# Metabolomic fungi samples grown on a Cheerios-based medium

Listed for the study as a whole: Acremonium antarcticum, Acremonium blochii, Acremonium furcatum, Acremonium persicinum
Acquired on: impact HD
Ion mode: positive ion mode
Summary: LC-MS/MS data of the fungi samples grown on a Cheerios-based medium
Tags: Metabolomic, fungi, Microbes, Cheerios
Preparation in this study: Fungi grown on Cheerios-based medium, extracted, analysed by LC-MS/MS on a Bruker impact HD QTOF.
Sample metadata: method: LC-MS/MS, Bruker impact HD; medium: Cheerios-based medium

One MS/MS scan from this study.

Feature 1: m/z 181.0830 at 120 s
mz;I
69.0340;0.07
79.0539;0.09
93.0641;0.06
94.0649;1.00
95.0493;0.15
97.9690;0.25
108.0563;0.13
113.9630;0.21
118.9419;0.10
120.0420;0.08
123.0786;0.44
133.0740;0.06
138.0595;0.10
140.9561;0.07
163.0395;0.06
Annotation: No annotation.
